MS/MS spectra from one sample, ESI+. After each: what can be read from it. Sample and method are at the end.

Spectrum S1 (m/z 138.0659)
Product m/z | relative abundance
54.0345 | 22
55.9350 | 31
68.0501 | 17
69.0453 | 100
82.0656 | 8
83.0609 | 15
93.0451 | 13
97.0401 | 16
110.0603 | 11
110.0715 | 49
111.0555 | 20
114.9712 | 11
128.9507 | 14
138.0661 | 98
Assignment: Ion formula C6H8N3O+; adduct and structure open. A better scan would help confirm this. Confidence 0.97. Retention time: 202 s.
Peak formulas, by exact mass: 138.0661 C6H8N3O+ precursor; 111.0555 C5H7N2O+; 110.0715 C5H8N3+; 97.0401 C4H5N2O+; 93.0451 C5H5N2+; 83.0609 C4H7N2+; 82.0656 C5H8N+; 69.0453 C3H5N2+; 68.0501 C4H6N+; 54.0345 C3H4N+

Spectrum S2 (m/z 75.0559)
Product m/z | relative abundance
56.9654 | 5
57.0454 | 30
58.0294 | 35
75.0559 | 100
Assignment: Tentative composition C2H7N2O+. Confidence 0.83. Retention time: 168 s.
Possible structures for C2H6N2O [M+H]+ (probability): Acethydrazide, CC(=O)NN 11%; 1-hydroxyaziridin-2-amine, NC1CN1O 11%; Methylurea, CNC(N)=O 6%; 3-aminoaziridin-2-ol, NC1NC1O 6%; not listed 66%
Peak formulas, by exact mass: 75.0559 C2H7N2O+ precursor; 58.0294 C2H4NO+; 57.0454 C2H5N2+

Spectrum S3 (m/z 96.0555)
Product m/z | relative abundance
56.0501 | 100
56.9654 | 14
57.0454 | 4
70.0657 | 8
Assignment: Tentative composition C4H6N3+. This ion alone may not settle the call. Confidence 0.72. Retention time: 197 s.
Peak formulas, by exact mass: 57.0454 C2H5N2+; 56.0501 C3H6N+

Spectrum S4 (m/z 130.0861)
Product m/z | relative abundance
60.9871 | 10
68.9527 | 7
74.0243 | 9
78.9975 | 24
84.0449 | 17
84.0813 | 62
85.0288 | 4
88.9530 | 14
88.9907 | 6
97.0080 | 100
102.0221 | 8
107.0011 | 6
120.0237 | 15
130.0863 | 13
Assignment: Ion formula C6H12NO2+; adduct and structure open. Some main peaks are unassigned, so the spectrum may be mixed. Retention time: 173 s.

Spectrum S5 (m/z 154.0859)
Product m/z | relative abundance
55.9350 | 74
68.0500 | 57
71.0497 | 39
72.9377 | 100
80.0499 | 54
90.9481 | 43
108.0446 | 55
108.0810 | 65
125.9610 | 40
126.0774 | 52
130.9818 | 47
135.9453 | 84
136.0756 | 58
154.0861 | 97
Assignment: Ion C8H12NO2+, likely [M+H]+ of C8H11NO2; structure open. Retention time: 186 s.

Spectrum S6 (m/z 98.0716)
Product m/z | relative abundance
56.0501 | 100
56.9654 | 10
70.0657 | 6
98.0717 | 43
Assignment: Ion C4H8N3+, likely [M+H]+ of C4H7N3; structure open. Confidence 0.90. Retention time: 172 s.
Peak formulas, by exact mass: 98.0717 C4H8N3+ precursor; 56.0501 C3H6N+

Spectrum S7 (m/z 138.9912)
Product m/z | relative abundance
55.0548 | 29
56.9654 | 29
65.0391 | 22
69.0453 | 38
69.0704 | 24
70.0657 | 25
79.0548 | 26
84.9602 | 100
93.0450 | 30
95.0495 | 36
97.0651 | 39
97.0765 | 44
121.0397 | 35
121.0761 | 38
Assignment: Precursor loses 3 H2O to 84.9602. Retention time: 185 s.

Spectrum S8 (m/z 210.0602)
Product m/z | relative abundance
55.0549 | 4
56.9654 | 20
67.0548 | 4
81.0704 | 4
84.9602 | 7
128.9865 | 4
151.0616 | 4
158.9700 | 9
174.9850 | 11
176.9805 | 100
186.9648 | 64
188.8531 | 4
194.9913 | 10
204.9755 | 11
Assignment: Ion formula C6H12NO7+; adduct and structure open. Some main peaks are unassigned, so the spectrum may be mixed. Retention time: 167 s.

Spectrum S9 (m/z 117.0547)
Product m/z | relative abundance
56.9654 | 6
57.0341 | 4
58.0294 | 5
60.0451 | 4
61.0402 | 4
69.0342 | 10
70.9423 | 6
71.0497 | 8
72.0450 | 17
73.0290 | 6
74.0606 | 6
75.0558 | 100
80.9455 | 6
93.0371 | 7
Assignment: Tentative composition C5H9O3+. Some main peaks are unassigned, so the spectrum may be mixed. Retention time: 178 s.

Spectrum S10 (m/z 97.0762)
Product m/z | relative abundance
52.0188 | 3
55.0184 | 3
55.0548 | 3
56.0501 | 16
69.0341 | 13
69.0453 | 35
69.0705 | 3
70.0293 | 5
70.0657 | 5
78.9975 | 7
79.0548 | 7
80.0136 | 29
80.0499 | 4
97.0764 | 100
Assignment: Tentative composition C5H9N2+. Retention time: 195 s.

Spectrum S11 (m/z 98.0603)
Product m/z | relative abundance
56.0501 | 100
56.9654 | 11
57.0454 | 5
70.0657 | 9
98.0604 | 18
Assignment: Ion C5H8NO+, likely [M+H]+ of C5H7NO; structure open. Confidence 0.75. Retention time: 175 s.
Possible structures for C5H7NO [M+H]+ (probability): 3,5-dimethyl-1,2-oxazole, Cc1cc(C)on1 8%; 2,5-Dimethyloxazole, Cc1cnc(C)o1 5%; 2,4-Dimethyloxazole, Cc1coc(C)n1 4%; 1-azabicyclo[2.2.0]hexan-3-one, O=C1CN2CCC12 3%; not listed 80%
Peak formulas, by exact mass: 98.0604 C5H8NO+ precursor; 70.0657 C4H8N+; 56.0501 C3H6N+

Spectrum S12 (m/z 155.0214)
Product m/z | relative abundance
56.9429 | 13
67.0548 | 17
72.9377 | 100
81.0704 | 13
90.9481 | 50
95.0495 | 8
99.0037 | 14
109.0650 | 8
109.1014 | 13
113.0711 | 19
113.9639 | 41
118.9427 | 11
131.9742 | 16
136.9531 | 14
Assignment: Not annotated. Retention time: 174 s.

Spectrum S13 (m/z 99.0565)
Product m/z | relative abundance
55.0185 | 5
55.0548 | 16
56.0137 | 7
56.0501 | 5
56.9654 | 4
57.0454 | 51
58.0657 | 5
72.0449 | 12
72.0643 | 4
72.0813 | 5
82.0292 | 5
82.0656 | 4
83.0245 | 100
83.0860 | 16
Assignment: Precursor loses HCN to 72.0449, C2H2O to 57.0454. Low-mass fragments fit 83.0245 C3H3N2O+, 82.0292 C4H4NO+, 72.0449 C3H6NO+, 57.0454 C2H5N2+, 56.0137 C2H2NO+, 55.0548 C4H7+, 55.0185 C3H3O+. Retention time: 193 s.

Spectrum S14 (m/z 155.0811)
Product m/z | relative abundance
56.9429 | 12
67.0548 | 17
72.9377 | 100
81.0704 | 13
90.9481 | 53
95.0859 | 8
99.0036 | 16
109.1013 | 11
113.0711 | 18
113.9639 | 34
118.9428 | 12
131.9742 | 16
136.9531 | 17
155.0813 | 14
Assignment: Tentative composition C7H11N2O2+. The call may need more than this one scan. Some main peaks are unassigned, so the spectrum may be mixed. Retention time: 174 s.

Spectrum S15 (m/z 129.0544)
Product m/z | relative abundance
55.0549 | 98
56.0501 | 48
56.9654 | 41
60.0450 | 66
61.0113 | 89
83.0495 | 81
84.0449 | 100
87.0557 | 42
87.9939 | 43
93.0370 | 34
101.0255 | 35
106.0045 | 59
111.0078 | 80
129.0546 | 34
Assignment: Precursor loses CH2O2 to 83.0495, C2H2O3 to 55.0549. Low-mass fragments fit 87.0557 C3H7N2O+, 84.0449 C4H6NO+, 83.0495 C5H7O+, 60.0450 C2H6NO+, 56.0501 C3H6N+, 55.0549 C4H7+. Retention time: 167 s.

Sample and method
Sample origin: Arabidopsis thaliana
Mass spectrometer: Q Exactive
Study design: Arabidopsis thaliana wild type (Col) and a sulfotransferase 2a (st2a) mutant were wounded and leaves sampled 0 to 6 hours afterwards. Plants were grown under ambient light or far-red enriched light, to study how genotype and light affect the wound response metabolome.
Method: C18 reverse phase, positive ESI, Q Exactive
Material: leaves
Genotype: wild type (Col)
Treatment: wounding
Extract: methanol-water (1:1)
Setting: ambient light
Time: 0 h after wounding
Title: Athaliana WT mutant 0-6h positive mode
